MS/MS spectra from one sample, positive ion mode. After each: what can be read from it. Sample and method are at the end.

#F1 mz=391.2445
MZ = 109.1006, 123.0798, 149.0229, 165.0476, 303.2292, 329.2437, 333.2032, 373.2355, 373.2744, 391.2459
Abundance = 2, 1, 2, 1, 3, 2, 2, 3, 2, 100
Ion formula probably C21H36NaO5+. Estimated probability 0.80. It comes off at 519 s.
Peaks:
391.2459 C21H36NaO5+ precursor
333.2032 C18H30NaO4+ loss of C3H6O
329.2437 C20H34NaO2+ loss of CH2O3
149.0229 C8H5O3+
123.0798 C8H11O+
109.1006 C8H13+

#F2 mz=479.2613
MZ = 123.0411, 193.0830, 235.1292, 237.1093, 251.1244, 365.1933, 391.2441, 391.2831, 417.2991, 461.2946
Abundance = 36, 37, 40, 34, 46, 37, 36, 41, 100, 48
No confident match or formula. It comes off at 511 s.

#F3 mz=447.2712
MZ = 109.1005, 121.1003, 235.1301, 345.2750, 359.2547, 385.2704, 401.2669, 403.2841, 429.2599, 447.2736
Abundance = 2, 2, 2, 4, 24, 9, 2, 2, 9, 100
Neutral losses: H2O to 429.2599. Low-mass fragments fit 121.1003 C9H13+, 109.1005 C8H13+. Tentative formulas, best first: C24H40NaO6+, score 0.27. It comes off at 536 s.

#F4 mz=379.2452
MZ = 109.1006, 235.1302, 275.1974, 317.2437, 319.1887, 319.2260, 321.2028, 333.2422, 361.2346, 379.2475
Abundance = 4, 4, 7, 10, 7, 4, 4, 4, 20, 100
Neutral losses: H2O to 361.2346. Low-mass fragments fit 109.1006 C8H13+. It comes off at 524 s.

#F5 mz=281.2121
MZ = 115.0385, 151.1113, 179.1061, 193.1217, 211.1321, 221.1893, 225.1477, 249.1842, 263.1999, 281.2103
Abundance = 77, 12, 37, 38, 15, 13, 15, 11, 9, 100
Neutral losses: H2O to 263.1999. Low-mass fragments fit 151.1113 C10H15O+, 115.0385 C5H7O3+. It comes off at 532 s.

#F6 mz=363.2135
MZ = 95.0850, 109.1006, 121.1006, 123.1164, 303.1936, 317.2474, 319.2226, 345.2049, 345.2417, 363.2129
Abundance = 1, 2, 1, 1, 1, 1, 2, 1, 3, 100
Ion formula probably C19H32NaO5+. Estimated probability 0.57. It comes off at 522 s.
Peaks:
363.2129 C19H32NaO5+ precursor
319.2226 C18H32NaO3+ loss of CO2
303.1936 C19H27O3+ loss of H5NaO2
123.1164 C9H15+
121.1006 C9H13+
109.1006 C8H13+
95.0850 C7H11+

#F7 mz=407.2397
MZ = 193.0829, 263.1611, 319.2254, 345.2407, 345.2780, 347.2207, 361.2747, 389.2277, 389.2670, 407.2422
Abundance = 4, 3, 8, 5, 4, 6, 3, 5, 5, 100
Neutral losses: H2O to 389.2277. Tentative formulas, best first: C21H36NaO6+, score 0.50. If right, neutral C21H36O6, [M+Na]+. If C21H36NaO6+: fragment formulas: 389.2277 C21H34NaO5+, 347.2207 C21H31O4+, 319.2254 C20H31O3+, 263.1611 C14H24NaO3+, 193.0829 C9H14NaO3+. It comes off at 526 s.

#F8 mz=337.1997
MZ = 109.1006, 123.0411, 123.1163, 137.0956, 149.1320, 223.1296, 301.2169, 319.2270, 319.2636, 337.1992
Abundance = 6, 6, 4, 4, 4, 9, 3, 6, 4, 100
Low-mass fragments fit 149.1320 C11H17+, 137.0956 C9H13O+, 123.1163 C9H15+, 109.1006 C8H13+. It comes off at 546 s.

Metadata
Source given for the study: environmental samples
Mass spectrometer: Q Exactive
Study design: Deep (>500 m) Pacific Ocean seawater samples from several sites were analysed for refractory dissolved organic matter by untargeted mass spectrometry. The design is descriptive across sampling sites, with blanks and standards as controls.
Sample: setting: GOSHIP cruise, Pacific, deep water (>500 m); material: deep seawater dissolved organic matter
Project: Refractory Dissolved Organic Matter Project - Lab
